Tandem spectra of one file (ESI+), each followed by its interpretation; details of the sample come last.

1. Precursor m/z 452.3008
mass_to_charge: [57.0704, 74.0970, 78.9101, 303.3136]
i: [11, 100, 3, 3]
assignment: ["C4H9+", "C4H12N+", null, null]
Assignment: Tentative composition C25H42NO6+. A better scan would help confirm this. tR 8.8 min.

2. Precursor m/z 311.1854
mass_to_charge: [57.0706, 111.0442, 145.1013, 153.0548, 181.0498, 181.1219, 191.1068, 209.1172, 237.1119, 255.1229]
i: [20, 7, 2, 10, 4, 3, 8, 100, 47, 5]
assignment: ["C4H9+", "C6H7O2+", null, "C8H9O3+", "C9H9O4+", null, "C12H15O2+", "C12H17O3+", "C13H17O4+ (loss of C4H10O)", "C13H19O5+ (loss of C4H8)"]
Assignment: C17H27O5+; most likely C17H26O5 as [M+H]+. No structure assigned. tR 8.6 min.

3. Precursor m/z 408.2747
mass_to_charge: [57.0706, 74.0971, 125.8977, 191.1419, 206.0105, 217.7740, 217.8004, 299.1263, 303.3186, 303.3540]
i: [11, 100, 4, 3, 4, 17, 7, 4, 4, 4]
assignment: ["C4H9+", "C4H12N+", null, null, null, null, null, null, null, null]
Assignment: Tentative composition C23H38NO5+. A better scan would help confirm this. tR 8.5 min.

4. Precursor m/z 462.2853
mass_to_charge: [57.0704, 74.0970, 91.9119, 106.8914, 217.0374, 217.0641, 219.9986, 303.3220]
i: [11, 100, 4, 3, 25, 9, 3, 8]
assignment: ["C4H9+", "C4H12N+", null, null, "C11H7NO4+•", null, null, null]
Assignment: Tentative composition C26H40NO6+. A better scan would help confirm this. tR 8.8 min.

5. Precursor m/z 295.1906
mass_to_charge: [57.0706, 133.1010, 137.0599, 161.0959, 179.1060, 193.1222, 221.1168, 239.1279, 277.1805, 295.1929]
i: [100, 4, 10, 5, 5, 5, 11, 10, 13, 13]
assignment: ["C4H9+", "C10H13+", "C8H9O2+", "C11H13O+", null, "C12H17O2+", null, "C13H19O4+ (loss of C4H8)", "C17H25O3+ (loss of H2O)", "C17H27O4+ precursor"]
Assignment: Tentatively CC(C)(C)C1=CC(O)(CCC(=O)O)C=C(C(C)(C)C)C1=O or a related isomer (C17H26O4, [M+H]+). tR 8.5 min.
Ranked candidates for C17H26O4 [M+H]+: CC(C)(C)C1=CC(O)(CCC(=O)O)C=C(C(C)(C)C)C1=O 0.25; none of these 0.75

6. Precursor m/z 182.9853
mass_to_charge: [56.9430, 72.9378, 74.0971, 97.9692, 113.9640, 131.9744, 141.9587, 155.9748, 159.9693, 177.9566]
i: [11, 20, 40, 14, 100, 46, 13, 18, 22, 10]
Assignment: Likely inorganic or metal-containing ion. tR 8.5 min.

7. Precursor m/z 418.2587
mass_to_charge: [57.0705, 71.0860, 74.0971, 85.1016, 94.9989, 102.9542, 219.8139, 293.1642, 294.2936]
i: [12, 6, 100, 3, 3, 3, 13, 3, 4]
assignment: ["C4H9+", "C5H11+", "C4H12N+", null, null, null, null, null, null]
Assignment: Tentative composition C24H36NO5+. tR 8.6 min.

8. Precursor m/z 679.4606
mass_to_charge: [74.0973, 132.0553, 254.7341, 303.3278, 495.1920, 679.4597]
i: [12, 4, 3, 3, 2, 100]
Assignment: Ion formula C33H68NaO12+; adduct and structure open. This ion alone may not settle the call. tR 8.9 min.

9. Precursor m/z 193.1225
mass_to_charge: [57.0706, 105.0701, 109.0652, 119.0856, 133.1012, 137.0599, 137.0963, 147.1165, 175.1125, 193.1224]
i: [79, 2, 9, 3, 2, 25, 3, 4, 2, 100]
assignment: ["C4H9+", null, "C7H9O+ (loss of C5H8O)", null, null, "C8H9O2+ (loss of C4H8)", null, "C11H15+ (loss of CH2O2)", null, "C12H17O2+ precursor"]
Assignment: C12H17O2+; most likely C12H16O2 as [M+H]+. No structure assigned. tR 8.6 min.

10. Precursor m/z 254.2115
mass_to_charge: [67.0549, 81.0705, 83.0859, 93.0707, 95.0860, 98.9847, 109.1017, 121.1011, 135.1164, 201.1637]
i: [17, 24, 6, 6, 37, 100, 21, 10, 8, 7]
assignment: ["C5H7+", "C6H9+", "C6H11+", "C7H9+", "C7H11+", null, "C8H13+", "C9H13+", "C10H15+", "C15H21+ (loss of 2 H2O + NH3)"]
Assignment: Ion formula C15H28NO2+; adduct and structure open. tR 8.7 min.

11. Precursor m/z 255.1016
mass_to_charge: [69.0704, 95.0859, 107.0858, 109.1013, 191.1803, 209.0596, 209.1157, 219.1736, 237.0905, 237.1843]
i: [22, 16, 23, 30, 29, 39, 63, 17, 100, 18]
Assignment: Tentative composition C16H15O3+. This ion alone may not settle the call. tR 8.6 min.

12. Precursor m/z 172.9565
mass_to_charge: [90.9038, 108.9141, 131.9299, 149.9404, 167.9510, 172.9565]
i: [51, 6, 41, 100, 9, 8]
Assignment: Likely inorganic or metal-containing ion. tR 8.8 min.

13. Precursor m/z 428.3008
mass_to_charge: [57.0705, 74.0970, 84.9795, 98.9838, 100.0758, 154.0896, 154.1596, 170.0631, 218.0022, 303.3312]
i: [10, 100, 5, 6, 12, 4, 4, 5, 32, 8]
assignment: ["C4H9+", "C4H12N+", null, null, "C5H10NO+", null, "C10H20N+", null, null, null]
Assignment: Tentative composition C23H42NO6+. A better scan would help confirm this. tR 8.8 min.

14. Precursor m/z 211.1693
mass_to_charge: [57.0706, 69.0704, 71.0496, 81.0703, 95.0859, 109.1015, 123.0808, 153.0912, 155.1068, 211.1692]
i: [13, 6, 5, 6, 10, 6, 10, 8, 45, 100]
assignment: ["C4H9+", "C5H9+", "C4H7O+", "C6H9+", "C7H11+", "C8H13+", "C8H11O+ (loss of C5H12O)", "C9H13O2+ (loss of C4H10)", "C9H15O2+ (loss of C4H8)", "C13H23O2+ precursor"]
Assignment: C13H23O2+; most likely C13H22O2 as [M+H]+. No structure assigned. tR 8.7 min.

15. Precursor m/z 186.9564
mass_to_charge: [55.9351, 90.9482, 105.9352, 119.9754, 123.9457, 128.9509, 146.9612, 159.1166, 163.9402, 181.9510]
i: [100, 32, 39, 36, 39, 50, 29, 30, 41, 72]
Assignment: Likely inorganic or metal-containing ion. tR 8.7 min.

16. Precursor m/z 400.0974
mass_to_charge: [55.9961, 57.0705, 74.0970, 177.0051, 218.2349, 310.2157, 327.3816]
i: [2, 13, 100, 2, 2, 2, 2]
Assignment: Small ions: 74.0970 C4H12N+, 57.0705 C4H9+. tR 8.7 min.

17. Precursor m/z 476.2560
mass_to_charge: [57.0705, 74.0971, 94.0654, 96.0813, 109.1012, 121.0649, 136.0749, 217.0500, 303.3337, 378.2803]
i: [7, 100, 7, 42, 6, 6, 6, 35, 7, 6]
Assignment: Small ions: 121.0649 C8H9O+, 109.1012 C8H13+, 96.0813 C6H10N+, 94.0654 C6H8N+, 74.0971 C4H12N+, 57.0705 C4H9+. tR 9.0 min.

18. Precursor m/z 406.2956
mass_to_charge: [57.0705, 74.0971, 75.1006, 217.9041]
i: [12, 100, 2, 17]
assignment: ["C4H9+", "C4H12N+", null, null]
Assignment: Tentative composition C24H40NO4+. A better scan would help confirm this. tR 8.6 min.

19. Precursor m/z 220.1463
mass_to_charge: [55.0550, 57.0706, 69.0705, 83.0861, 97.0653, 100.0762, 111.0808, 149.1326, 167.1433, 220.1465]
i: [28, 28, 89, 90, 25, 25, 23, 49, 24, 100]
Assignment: Small ions: 167.1433 C11H19O+, 149.1326 C11H17+, 111.0808 C7H11O+, 100.0762 C5H10NO+, 97.0653 C6H9O+, 83.0861 C6H11+, 69.0705 C5H9+. tR 8.8 min.

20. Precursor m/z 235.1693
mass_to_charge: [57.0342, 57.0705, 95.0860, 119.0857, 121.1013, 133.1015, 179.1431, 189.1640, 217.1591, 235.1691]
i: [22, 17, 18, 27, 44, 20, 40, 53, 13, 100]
assignment: ["C3H5O+", "C4H9+", "C7H11+", "C9H11+", "C9H13+", "C10H13+", "C12H19O+ (loss of C3H4O)", "C14H21+ (loss of CH2O2)", "C15H21O+ (loss of H2O)", "C15H23O2+ precursor"]
Assignment: C15H23O2+; most likely C15H22O2 as [M+H]+. No structure assigned. tR 8.8 min.

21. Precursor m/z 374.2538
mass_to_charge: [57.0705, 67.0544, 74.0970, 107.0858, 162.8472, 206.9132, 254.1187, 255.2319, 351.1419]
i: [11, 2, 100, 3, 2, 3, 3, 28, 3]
assignment: ["C4H9+", null, "C4H12N+", null, null, null, null, "C16H31O2+", null]
Assignment: Tentative composition C19H36NO6+. tR 8.5 min.

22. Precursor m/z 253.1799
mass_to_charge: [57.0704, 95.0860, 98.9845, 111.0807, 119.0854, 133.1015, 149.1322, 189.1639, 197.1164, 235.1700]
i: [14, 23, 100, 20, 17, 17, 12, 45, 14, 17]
assignment: ["C4H9+", "C7H11+", null, "C7H11O+", "C9H11+", "C10H13+", "C11H17+", "C14H21+ (loss of CH2O2 + H2O)", null, "C15H23O2+ (loss of H2O)"]
Assignment: C15H25O3+; most likely C15H24O3 as [M+H]+. No structure assigned. tR 8.9 min.

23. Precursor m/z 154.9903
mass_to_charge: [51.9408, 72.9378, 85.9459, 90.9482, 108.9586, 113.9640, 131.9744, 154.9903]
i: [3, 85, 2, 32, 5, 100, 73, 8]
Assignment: Likely inorganic or metal-containing ion. tR 8.7 min.

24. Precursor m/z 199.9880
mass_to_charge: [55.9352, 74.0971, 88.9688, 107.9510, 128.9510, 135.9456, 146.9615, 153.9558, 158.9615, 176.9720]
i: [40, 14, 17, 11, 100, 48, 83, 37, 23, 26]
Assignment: Likely inorganic or metal-containing ion. tR 8.6 min.

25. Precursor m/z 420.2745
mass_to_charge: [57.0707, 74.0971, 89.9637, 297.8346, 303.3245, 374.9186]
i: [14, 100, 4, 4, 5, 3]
assignment: ["C4H9+", "C4H12N+", null, null, null, null]
Assignment: Tentative composition C24H38NO5+. A better scan would help confirm this. tR 8.7 min.

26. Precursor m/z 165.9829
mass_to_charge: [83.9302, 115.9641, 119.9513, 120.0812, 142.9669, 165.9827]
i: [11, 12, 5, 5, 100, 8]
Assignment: Likely inorganic or metal-containing ion. tR 9.0 min.

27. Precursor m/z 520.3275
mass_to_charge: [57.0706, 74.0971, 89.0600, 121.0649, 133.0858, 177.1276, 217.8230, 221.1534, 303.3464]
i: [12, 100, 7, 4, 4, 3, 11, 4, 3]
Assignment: Formula candidates: C29H46NO7+ (60% of fragment height). If C29H46NO7+: assigned ions: 221.1534 C14H21O2+, 74.0971 C4H12N+, 57.0706 C4H9+. tR 8.7 min.

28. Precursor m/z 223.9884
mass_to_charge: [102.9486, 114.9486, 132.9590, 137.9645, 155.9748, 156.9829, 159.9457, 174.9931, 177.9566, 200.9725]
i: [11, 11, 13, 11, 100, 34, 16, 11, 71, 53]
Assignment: Likely inorganic or metal-containing ion. tR 8.5 min.

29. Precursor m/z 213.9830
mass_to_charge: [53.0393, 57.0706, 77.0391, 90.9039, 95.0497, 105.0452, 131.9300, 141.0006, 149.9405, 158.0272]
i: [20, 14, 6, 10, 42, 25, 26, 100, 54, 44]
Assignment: Likely inorganic or metal-containing ion. A better scan would help confirm this. tR 8.5 min.

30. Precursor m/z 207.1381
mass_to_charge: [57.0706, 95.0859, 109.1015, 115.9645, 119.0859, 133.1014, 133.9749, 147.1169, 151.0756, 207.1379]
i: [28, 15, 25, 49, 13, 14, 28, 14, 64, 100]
assignment: ["C4H9+", "C7H11+", "C8H13+ (loss of C5H6O2)", null, "C9H11+ (loss of C4H8O2)", "C10H13+ (loss of C3H6O2)", null, "C11H15+ (loss of C2H4O2)", "C9H11O2+ (loss of C4H8)", "C13H19O2+ precursor"]
Assignment: C13H19O2+; most likely C13H18O2 as [M+H]+. No structure assigned. tR 8.6 min.

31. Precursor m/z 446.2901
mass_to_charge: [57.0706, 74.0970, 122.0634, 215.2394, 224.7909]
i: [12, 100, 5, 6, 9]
assignment: ["C4H9+", "C4H12N+", null, null, null]
Assignment: Tentative composition C26H40NO5+. This ion alone may not settle the call. tR 8.9 min.

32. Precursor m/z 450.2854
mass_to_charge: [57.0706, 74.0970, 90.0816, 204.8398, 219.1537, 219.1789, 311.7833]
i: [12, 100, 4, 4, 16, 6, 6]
assignment: ["C4H9+", "C4H12N+", null, null, null, null, null]
Assignment: Tentative composition C25H40NO6+. A better scan would help confirm this. tR 8.7 min.

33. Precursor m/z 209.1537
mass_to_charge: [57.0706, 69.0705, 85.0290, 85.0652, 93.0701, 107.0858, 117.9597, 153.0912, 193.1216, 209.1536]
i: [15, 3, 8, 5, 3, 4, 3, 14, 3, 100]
assignment: ["C4H9+", "C5H9+", "C4H5O2+", "C5H9O+", "C7H9+", "C8H11+", null, "C9H13O2+ (loss of C4H8)", null, "C13H21O2+ precursor"]
Assignment: C13H21O2+; most likely C13H20O2 as [M+H]+. No structure assigned. tR 8.5 min.

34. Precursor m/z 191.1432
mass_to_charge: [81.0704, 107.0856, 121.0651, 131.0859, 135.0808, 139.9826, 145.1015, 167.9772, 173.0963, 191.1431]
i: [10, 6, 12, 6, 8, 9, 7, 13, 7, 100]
assignment: ["C6H9+", "C8H11+ (loss of C5H8O)", "C8H9O+ (loss of C5H10)", "C10H11+ (loss of C3H8O)", "C9H11O+ (loss of C4H8)", null, "C11H13+ (loss of C2H6O)", null, null, "C13H19O+ precursor"]
Assignment: Ion formula C13H19O+; adduct and structure open. tR 8.5 min.

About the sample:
Source given for the study: environmental samples
Acquired on: Q Exactive
Study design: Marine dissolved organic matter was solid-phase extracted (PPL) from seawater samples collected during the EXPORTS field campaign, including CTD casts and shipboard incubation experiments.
This injection: material: seawater dissolved organic matter (PPL extract); depth: 125m; time: start (T0); method: LC-MS/MS positive mode, Q Exactive; setting: shipboard incubation experiment
Title: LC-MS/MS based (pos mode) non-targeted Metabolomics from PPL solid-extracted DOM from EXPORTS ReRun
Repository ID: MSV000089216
